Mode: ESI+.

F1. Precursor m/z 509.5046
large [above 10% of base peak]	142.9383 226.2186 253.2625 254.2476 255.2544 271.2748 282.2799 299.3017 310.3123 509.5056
[M+H]+ of C32H64N2O2; a weak lead is N-[2-(tetradecanoylamino)ethyl]hexadecanamide, CCCCCCCCCCCCCCCC(=O)NCCNC(=O)CCCCCCCCCCCCC or something close to it. This scan alone may not settle the call. Confidence 0.61. Retention 9.7 min.
Possible structures for C32H64N2O2 [M+H]+ (probability): 61% N-[2-(tetradecanoylamino)ethyl]hexadecanamide, CCCCCCCCCCCCCCCC(=O)NCCNC(=O)CCCCCCCCCCCCC; 39% not listed

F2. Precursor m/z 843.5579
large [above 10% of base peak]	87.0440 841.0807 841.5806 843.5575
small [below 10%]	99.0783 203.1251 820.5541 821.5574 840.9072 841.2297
Low-mass fragments fit 87.0440 C4H7O2+. Retention 9.2 min.

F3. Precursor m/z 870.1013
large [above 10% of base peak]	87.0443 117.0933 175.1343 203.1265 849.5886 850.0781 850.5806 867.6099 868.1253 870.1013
Low-mass fragments fit 87.0443 C4H7O2+. Retention 9.3 min.

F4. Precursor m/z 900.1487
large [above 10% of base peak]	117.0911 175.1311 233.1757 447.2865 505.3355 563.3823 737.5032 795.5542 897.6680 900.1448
Low-mass fragments fit 117.0911 C6H13O2+. Retention 9.3 min.

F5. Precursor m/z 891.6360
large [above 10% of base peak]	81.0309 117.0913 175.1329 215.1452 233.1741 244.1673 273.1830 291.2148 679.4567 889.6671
Low-mass fragments fit 117.0913 C6H13O2+. Retention 9.2 min.

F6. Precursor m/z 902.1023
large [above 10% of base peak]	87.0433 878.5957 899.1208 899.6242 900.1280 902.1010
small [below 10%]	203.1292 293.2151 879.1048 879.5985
Low-mass fragments fit 87.0433 C4H7O2+. Retention 9.5 min.

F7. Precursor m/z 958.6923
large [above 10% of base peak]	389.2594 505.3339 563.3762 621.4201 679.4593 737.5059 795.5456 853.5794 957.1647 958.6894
Not annotated. Retention 9.7 min.

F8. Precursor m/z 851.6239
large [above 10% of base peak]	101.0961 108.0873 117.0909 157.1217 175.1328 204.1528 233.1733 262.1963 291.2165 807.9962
Low-mass fragments fit 101.0961 C6H13O+. Retention 9.1 min.

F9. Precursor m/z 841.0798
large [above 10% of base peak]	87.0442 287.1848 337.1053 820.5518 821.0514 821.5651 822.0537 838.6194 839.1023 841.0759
Low-mass fragments fit 87.0442 C4H7O2+. Retention 9.2 min.

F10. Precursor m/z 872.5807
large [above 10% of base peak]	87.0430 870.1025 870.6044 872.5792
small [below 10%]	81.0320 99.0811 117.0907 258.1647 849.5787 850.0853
Low-mass fragments fit 99.0811 C6H11O+, 87.0430 C4H7O2+. Retention 9.3 min.

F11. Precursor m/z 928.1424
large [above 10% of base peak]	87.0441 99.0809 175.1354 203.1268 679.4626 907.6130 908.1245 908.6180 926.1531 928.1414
Low-mass fragments fit 99.0809 C6H11O+, 87.0441 C4H7O2+. Retention 9.7 min.

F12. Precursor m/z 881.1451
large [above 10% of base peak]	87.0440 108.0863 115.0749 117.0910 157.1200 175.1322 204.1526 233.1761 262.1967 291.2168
Low-mass fragments fit 117.0910 C6H13O2+, 87.0440 C4H7O2+. Retention 9.3 min.

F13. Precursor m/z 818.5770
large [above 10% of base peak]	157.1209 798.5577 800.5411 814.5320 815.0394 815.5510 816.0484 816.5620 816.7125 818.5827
Unassigned. Retention 9.6 min.

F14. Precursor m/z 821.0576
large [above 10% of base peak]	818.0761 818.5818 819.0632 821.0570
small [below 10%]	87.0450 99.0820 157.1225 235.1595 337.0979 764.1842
Low-mass fragments fit 157.1225 C9H17O2+. Retention 9.6 min.

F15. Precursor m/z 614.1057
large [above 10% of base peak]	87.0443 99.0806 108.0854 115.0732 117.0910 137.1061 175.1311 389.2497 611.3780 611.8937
Low-mass fragments fit 117.0910 C6H13O2+, 99.0806 C6H11O+, 87.0443 C4H7O2+. Retention 9.6 min.

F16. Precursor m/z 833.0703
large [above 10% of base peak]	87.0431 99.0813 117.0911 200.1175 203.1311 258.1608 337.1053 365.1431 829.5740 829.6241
Low-mass fragments fit 117.0911 C6H13O2+, 87.0431 C4H7O2+. Retention 9.2 min.

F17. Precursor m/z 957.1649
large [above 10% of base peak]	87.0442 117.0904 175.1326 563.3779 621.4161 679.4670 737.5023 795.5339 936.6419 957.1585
Low-mass fragments fit 87.0442 C4H7O2+. Retention 9.8 min.

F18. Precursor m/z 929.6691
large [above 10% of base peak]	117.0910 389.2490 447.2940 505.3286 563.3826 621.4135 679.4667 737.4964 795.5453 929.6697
Low-mass fragments fit 117.0910 C6H13O2+. Retention 9.5 min.

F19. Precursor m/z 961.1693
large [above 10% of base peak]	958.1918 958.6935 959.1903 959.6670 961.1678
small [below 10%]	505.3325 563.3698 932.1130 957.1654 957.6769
Not annotated. Retention 9.7 min.

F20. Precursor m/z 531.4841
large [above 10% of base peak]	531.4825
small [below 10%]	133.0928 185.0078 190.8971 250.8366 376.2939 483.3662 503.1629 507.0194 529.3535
Ion formula probably C32H64N2NaO2+. This ion alone may not settle the call. Retention 9.7 min.

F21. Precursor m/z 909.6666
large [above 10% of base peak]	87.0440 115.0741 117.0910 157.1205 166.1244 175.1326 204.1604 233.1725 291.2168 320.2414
Low-mass fragments fit 117.0910 C6H13O2+, 87.0440 C4H7O2+. Retention 9.6 min.

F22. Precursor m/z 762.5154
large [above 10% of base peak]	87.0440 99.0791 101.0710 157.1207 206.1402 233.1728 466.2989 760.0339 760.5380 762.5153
Low-mass fragments fit 101.0710 C4H9N2O+, 87.0440 C4H7O2+. Retention 9.3 min.

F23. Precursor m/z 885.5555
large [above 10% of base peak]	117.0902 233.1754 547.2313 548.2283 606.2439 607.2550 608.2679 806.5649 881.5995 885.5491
Ion formula probably C55H73N4O6+. Class: Tetrapyrroles and derivatives. This scan alone may not settle the call. Confidence 0.86. Retention 9.4 min.
Possible structures for C55H72N4O6 [M+H]+ (probability): 17% Pheophytin-b, C=Cc1c(C)c2cc3nc(c4c5[nH]c(cc6nc(cc1[nH]2)C(C=O)=C6CC)c(C)c5C(=O)C4C(=O)OC)C(CCC(=O)OCC=C(C)CCCC(C)CCCC(C)CCCC(C)C)C3C; 6% C=CC1=C(C)c2cc3[nH]c(c4c5nc(cc6[nH]c(cc1n2)c(C=O)c6CC)C(C)=C5C(=O)C4C(=O)OC)C(CCC(=O)OCC=C(C)CCCC(C)CCCC(C)CCCC(C)C)C3C; 4% CCC1=C(C)c2cc3[nH]c(cc4nc(c5c6[nH]c(cc1n2)c(C)c6C(O)=C5C(=O)OC)C(CCC(=O)OCC=C(C)CCCC(C)CCCC(C)CCCC(C)C)=C4C)c(C)c3C(C)=O; 3% CCC1=C(C)c2cc3[nH]c(cc4nc(c5c6[nH]c(cc1n2)c(C)c6C(=O)C=5C(=O)OC)C(CCC(=O)OCC=C(C)CCCC(C)CCCC(C)CCCC(C)C)=C4C)c(C)c3=C(C)O; 70% not listed

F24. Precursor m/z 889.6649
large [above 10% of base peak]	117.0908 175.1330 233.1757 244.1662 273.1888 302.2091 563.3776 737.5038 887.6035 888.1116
Unknown. Retention 9.4 min.

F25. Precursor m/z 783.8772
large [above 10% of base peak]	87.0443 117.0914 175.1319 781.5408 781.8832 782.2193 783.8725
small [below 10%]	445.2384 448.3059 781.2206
Low-mass fragments fit 117.0914 C6H13O2+, 87.0443 C4H7O2+. Retention 9.7 min.

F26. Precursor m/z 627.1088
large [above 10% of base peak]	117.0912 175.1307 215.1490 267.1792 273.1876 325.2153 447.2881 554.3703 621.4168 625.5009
Low-mass fragments fit 117.0912 C6H13O2+. Retention 9.5 min.

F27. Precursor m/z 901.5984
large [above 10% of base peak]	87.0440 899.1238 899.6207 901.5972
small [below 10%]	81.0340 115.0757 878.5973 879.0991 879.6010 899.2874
Low-mass fragments fit 115.0757 C6H11O2+, 87.0440 C4H7O2+, 81.0340 C5H5O+. Retention 9.5 min.

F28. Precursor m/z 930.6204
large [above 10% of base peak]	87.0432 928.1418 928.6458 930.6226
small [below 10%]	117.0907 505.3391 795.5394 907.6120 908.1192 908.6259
Low-mass fragments fit 87.0432 C4H7O2+. Retention 9.6 min.

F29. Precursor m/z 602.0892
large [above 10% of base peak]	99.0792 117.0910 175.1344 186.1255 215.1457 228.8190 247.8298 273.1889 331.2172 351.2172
Low-mass fragments fit 117.0910 C6H13O2+. Retention 9.3 min.

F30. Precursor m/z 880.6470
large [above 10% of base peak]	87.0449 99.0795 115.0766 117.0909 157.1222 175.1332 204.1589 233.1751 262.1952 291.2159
Low-mass fragments fit 157.1222 C9H17O2+. Retention 9.3 min.

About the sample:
Sample origin: Homo sapiens
Mass spectrometer: maXis
Study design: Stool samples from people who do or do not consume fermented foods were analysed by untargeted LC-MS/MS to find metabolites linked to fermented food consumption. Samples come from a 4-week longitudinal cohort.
This injection: material: feces
Dataset: Danone fermentation study
